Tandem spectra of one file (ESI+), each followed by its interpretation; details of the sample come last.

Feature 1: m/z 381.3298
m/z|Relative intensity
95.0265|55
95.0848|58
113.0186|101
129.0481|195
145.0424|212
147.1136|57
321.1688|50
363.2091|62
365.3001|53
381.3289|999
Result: Fragments with one fitting formula: 95.0848 C7H11+. It comes off at 11.7 min.

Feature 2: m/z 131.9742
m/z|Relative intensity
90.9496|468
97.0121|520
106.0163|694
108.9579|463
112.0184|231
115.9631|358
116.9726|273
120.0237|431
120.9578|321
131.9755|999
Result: Reads as inorganic or metal-containing ion. A better scan would help confirm this. It comes off at 12.7 min.

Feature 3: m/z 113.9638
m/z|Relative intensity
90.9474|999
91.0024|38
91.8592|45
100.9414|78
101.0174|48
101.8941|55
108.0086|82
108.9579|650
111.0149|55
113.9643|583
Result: Reads as inorganic or metal-containing ion. It comes off at 12.7 min.

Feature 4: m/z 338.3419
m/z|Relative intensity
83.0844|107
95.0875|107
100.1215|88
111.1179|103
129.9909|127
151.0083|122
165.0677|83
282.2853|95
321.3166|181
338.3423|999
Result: Tentative composition C22H44NO+. It comes off at 11.7 min.

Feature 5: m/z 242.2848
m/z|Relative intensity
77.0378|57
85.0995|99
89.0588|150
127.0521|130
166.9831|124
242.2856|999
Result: The ion is C16H36N+. It comes off at 11.5 min.

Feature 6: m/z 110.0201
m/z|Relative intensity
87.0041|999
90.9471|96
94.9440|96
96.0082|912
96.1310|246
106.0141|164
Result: Likely magnesium adduct ion: MgC2H4N3O+. It comes off at 12.5 min.

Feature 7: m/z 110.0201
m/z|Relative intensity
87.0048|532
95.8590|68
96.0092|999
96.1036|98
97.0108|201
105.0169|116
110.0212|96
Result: Likely magnesium adduct ion: MgC2H4N3O+. A better scan would help confirm this. It comes off at 12.4 min.

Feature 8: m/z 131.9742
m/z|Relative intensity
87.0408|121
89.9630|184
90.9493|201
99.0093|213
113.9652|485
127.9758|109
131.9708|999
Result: Reads as inorganic or metal-containing ion. A better scan would help confirm this. It comes off at 12.5 min.

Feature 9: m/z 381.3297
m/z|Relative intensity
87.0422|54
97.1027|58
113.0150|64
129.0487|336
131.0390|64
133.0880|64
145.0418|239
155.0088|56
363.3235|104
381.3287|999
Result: No annotation. It comes off at 11.7 min.

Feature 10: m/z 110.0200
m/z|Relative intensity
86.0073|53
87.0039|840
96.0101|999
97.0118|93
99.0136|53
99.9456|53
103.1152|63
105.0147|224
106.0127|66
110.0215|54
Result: Likely magnesium adduct ion: MgC2H4N3O+. A better scan would help confirm this. It comes off at 12.6 min.

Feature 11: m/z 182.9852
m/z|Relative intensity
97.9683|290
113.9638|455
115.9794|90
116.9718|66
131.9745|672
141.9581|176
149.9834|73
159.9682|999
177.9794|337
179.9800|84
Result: Reads as inorganic or metal-containing ion. It comes off at 12.7 min.

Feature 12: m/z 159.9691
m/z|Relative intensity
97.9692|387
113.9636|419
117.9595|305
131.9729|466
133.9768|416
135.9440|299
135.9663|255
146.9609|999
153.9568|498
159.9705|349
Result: Reads as inorganic or metal-containing ion. It comes off at 12.7 min.

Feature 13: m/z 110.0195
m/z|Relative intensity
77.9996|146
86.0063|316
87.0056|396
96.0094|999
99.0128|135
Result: Likely magnesium adduct ion: MgC2H7O2Na+. A better scan would help confirm this. It comes off at 12.5 min.

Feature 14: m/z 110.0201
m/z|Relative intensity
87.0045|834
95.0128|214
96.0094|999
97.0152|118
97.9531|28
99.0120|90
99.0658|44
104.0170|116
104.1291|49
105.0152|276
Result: Likely magnesium adduct ion: MgC2H4N3O+. A better scan would help confirm this. It comes off at 11.5 min.

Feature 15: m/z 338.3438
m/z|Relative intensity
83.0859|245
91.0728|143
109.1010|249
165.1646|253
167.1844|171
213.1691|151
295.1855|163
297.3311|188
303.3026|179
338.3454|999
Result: Fragments with one fitting formula: 165.1646 C12H21+, 109.1010 C8H13+, 83.0859 C6H11+. Tentative formulas, best first: C22H44NO+, score 0.36. It comes off at 11.6 min.

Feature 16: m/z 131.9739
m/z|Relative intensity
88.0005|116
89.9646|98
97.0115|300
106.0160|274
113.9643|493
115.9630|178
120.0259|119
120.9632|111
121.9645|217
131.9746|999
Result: Reads as inorganic or metal-containing ion. A better scan would help confirm this. It comes off at 12.7 min.

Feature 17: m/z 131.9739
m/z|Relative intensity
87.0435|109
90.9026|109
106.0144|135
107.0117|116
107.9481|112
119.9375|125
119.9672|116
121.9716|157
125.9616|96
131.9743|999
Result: Likely iron adduct ion: FeC2H6NO2+. A better scan would help confirm this. It comes off at 12.7 min.

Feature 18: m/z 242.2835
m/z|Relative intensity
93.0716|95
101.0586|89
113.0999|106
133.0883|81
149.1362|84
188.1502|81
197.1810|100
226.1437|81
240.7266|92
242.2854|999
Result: Tentative composition C16H36N+. A better scan would help confirm this. It comes off at 11.5 min.

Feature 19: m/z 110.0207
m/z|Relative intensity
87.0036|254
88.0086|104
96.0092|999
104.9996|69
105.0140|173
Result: Likely magnesium adduct ion: MgC2H4N3O+. A better scan would help confirm this. It comes off at 12.4 min.

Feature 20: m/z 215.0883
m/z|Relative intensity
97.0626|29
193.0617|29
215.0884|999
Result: Tentative composition C14H15S+. A better scan would help confirm this. It comes off at 11.9 min.

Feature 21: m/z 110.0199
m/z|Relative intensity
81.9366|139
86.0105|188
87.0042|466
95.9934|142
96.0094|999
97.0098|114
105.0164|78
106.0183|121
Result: Likely magnesium adduct ion: MgC2H4N3O+. A better scan would help confirm this. It comes off at 12.4 min.

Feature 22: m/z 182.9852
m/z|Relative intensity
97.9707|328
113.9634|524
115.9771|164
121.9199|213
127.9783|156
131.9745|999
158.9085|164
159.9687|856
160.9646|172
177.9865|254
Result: Reads as inorganic or metal-containing ion. It comes off at 12.6 min.

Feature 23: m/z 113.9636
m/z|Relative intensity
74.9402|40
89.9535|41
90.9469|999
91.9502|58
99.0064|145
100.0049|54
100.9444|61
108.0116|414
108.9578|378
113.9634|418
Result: Reads as inorganic or metal-containing ion. It comes off at 12.7 min.

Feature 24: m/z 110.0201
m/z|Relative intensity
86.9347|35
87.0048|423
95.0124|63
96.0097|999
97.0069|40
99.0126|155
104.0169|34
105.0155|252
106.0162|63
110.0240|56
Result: Likely magnesium adduct ion: MgC2H4N3O+. A better scan would help confirm this. It comes off at 12.6 min.

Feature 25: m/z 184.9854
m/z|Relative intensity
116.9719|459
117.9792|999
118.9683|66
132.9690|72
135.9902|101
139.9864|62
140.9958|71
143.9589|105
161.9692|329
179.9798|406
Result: Reads as inorganic or metal-containing ion. It comes off at 12.7 min.

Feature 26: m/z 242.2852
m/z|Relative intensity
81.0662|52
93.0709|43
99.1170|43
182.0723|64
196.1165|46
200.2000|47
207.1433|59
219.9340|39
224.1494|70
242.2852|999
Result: Tentative composition C16H36N+. It comes off at 11.5 min.

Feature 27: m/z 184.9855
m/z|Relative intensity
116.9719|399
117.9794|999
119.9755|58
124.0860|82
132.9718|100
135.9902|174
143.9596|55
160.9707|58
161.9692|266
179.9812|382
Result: Reads as inorganic or metal-containing ion. It comes off at 12.7 min.

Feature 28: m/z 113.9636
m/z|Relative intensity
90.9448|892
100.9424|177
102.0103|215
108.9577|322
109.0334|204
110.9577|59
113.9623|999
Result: Reads as inorganic or metal-containing ion. It comes off at 12.5 min.

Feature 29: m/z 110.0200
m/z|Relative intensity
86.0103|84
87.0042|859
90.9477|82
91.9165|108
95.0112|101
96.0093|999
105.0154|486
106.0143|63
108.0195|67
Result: Likely magnesium adduct ion: MgC2H4N3O+. A better scan would help confirm this. It comes off at 11.5 min.

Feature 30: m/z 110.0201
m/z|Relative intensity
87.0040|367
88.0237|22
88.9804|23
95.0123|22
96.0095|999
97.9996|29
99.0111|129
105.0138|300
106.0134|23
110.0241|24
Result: Likely magnesium adduct ion: MgC2H4N3O+. A better scan would help confirm this. It comes off at 12.6 min.

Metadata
Acquired on: maXis
Method: RP C18 LC-MS/MS positive, maXis qTOF
Run type: blank
Title: AMG 500 antibiotics 09222016
Tags: Fecal, American Gut, antibiotic
MassIVE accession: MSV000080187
